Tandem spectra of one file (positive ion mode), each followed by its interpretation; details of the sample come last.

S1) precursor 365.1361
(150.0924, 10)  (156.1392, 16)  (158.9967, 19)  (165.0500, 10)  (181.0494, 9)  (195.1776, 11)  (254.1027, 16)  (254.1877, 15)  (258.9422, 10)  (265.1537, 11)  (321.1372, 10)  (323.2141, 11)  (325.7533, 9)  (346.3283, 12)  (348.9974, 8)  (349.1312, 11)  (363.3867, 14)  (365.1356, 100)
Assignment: Tentative composition C20H22NaO5+. This ion alone may not settle the call. Retention 7.3 min.

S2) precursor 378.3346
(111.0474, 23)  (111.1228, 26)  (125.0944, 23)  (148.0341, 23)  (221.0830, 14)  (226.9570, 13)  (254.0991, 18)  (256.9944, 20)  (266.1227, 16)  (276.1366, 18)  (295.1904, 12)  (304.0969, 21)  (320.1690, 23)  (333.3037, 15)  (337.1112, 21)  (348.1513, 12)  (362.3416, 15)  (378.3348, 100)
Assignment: Tentative composition C22H45NNaO2+. This ion alone may not settle the call. Some main peaks are unassigned, so the spectrum may be mixed. Retention 7.3 min.

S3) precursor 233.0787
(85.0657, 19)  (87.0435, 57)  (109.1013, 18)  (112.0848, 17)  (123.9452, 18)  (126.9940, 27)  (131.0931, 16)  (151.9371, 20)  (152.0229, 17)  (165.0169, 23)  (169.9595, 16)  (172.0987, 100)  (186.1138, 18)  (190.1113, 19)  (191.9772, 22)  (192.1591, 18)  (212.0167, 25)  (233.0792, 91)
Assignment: Mass differences fit C5H8 to 165.0169. Small ions: 109.1013 C8H13+, 87.0435 C4H7O2+. Retention 7.3 min.

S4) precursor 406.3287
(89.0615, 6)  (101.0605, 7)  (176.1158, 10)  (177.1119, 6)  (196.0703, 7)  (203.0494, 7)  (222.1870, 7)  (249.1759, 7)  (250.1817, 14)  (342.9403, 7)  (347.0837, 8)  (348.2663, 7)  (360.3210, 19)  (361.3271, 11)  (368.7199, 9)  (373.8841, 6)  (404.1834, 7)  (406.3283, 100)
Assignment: Tentative composition C23H45NNaO3+. This ion alone may not settle the call. Retention 7.9 min.

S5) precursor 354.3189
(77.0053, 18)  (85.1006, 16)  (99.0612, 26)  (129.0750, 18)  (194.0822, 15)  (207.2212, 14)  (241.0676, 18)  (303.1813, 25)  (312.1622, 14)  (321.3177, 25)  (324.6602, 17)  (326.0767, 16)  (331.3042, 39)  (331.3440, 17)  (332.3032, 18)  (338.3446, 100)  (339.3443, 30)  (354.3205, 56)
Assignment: Small ions: 85.1006 C6H13+. Retention 7.2 min.

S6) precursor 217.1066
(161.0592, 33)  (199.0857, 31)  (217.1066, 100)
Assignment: Tentative composition C10H17O5+. Possibly formed in the source. Retention 7.5 min.

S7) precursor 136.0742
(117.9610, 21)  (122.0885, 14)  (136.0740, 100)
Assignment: Tentative composition C6H11NNaO+. This scan alone may not settle the call. Retention 7.5 min.

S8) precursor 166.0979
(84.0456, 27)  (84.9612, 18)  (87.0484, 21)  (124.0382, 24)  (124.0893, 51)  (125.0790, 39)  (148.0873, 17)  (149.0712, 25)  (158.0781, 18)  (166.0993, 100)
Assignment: Tentative composition C8H12N3O+. Retention 7.3 min.

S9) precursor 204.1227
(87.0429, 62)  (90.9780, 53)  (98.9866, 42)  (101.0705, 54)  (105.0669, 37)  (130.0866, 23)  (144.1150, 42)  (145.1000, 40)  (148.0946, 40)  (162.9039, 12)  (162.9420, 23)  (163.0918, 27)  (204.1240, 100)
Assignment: Small ions: 87.0429 C4H7O2+. Retention 8.0 min.

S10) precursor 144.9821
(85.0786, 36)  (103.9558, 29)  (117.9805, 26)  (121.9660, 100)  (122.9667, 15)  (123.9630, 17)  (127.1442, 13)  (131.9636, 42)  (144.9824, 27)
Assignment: Likely inorganic or metal-containing ion. (p = 0.80). Retention 8.0 min.

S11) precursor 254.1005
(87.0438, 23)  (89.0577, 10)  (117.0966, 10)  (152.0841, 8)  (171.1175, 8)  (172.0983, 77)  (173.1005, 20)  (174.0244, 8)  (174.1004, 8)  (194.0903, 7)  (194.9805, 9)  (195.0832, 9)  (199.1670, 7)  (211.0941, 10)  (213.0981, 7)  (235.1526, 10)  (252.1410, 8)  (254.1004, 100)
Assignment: Tentative composition C10H17NNaO5+. (p = 0.57). Retention 7.7 min.
Possible structures for C10H17NO5 [M+Na]+ (probability): 2-[acetyl(2-acetyloxyethyl)amino]ethyl acetate, CC(=O)OCCN(CCOC(C)=O)C(C)=O, p=38%; something else, p=62%
Peak formulas, by exact mass: 254.1004 C10H17NNaO5+ (precursor); 211.0941 C9H16NaO4+ loss of HNCO; 172.0983 C8H14NO3+ loss of C2H3NaO2; 87.0438 C4H7O2+

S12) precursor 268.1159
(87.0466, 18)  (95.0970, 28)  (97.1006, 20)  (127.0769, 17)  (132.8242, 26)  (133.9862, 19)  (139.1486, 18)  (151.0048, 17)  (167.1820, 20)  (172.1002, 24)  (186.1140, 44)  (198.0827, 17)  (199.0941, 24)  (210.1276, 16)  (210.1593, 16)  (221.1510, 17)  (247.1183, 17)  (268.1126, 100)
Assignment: Small ions: 127.0769 C7H11O2+, 97.1006 C7H13+. Retention 7.5 min.

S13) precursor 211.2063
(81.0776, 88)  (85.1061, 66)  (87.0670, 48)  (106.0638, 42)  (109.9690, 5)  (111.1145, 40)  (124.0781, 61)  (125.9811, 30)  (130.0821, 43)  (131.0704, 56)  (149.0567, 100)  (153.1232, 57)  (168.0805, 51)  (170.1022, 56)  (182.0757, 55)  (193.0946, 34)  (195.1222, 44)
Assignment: Tentative composition C14H27O+. This scan alone may not settle the call. Some main peaks are unassigned, so the spectrum may be mixed. Retention 7.2 min.

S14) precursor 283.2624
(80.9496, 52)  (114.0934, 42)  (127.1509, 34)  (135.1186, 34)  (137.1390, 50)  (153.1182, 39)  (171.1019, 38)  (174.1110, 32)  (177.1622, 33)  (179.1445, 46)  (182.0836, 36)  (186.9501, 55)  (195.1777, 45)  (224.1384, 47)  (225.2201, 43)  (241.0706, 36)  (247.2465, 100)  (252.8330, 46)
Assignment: Tentative composition C18H35O2+. This scan alone may not settle the call. Some main peaks are unassigned, so the spectrum may be mixed. Retention 7.4 min.

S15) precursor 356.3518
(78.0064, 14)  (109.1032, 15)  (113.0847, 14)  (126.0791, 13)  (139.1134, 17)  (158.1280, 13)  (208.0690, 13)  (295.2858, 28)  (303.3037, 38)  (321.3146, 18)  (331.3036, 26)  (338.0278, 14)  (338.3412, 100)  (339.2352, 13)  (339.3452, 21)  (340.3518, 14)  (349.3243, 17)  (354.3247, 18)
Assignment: Ion formula C22H46NO2+; adduct and structure open. Some main peaks are unassigned, so the spectrum may be mixed. Retention 7.3 min.

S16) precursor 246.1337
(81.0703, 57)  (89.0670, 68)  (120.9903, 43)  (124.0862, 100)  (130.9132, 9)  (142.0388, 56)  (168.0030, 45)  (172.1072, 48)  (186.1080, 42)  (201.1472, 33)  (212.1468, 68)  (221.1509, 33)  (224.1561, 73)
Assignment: Mass differences fit H2S to 212.1468. Small ions: 81.0703 C6H9+. Retention 7.6 min.

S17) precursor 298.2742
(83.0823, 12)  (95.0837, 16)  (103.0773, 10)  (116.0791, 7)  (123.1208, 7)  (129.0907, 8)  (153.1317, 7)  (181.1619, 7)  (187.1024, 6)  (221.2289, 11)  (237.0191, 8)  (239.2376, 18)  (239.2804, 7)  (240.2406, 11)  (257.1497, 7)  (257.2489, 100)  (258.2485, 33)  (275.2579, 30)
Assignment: Tentative composition C18H36NO2+. This scan alone may not settle the call. Retention 7.8 min.

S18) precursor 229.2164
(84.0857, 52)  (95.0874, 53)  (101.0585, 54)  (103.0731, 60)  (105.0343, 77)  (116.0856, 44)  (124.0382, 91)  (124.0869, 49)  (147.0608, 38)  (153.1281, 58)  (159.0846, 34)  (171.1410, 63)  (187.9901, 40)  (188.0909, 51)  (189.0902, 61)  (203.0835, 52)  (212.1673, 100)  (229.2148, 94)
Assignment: Ion formula C14H29O2+; adduct and structure open. This scan alone may not settle the call. Some main peaks are unassigned, so the spectrum may be mixed. Retention 7.2 min.

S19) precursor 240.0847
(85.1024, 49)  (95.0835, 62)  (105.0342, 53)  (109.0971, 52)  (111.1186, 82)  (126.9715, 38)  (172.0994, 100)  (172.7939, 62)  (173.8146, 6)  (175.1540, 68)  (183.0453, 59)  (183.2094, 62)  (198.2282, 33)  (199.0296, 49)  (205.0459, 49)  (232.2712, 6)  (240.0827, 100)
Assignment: Mass differences fit H2O + NH3 to 205.0459. Small ions: 85.1024 C6H13+. Retention 7.5 min.

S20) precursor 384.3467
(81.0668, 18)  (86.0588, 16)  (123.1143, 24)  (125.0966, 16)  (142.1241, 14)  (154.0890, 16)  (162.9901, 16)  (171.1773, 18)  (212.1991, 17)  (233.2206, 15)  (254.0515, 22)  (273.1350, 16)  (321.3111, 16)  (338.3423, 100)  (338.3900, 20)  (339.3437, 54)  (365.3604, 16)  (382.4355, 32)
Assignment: Tentative composition C23H46NO3+. Some main peaks are unassigned, so the spectrum may be mixed. Retention 7.9 min.

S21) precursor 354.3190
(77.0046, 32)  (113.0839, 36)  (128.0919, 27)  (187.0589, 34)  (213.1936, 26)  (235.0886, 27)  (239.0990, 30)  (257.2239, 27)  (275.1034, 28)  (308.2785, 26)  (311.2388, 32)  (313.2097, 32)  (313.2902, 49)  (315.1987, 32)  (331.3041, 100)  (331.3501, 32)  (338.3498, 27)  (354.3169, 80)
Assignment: Mass differences fit C2H6O to 308.2785. Retention 7.7 min.

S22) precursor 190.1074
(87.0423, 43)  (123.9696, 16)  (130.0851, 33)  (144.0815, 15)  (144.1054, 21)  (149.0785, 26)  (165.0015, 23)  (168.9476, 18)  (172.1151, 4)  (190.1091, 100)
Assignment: Tentative composition C8H16NO4+. Retention 7.6 min.

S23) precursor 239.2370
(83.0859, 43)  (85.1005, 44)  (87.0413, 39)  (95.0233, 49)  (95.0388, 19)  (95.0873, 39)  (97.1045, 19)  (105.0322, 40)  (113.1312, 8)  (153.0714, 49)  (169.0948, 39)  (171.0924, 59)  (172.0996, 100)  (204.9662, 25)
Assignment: Tentative composition C16H31O+. This scan alone may not settle the call. Some main peaks are unassigned, so the spectrum may be mixed. Retention 7.6 min.

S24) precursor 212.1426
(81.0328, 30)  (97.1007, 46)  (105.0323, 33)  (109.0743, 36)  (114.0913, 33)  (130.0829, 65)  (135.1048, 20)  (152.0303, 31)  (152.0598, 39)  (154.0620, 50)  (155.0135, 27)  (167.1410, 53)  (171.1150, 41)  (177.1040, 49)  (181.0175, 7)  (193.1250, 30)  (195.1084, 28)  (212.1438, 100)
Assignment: Mass differences fit H2O + NH3 to 177.1040. Retention 8.0 min.

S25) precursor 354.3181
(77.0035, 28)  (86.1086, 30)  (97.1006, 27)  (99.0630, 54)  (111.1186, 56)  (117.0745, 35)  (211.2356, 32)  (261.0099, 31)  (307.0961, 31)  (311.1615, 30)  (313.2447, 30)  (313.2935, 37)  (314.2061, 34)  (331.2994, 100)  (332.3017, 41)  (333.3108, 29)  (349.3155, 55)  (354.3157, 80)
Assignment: Small ions: 97.1006 C7H13+. Retention 7.8 min.

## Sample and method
Organism or sample type: Homo sapiens
MS platform: maXis (Bruker Daltonics maXis series)
Preparation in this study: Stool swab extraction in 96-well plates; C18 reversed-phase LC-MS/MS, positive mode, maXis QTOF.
Material: human stool
Title: High/Low Biomass Swab/Extraction Study - C18-LC-MS/MS - Positive polarity
MassIVE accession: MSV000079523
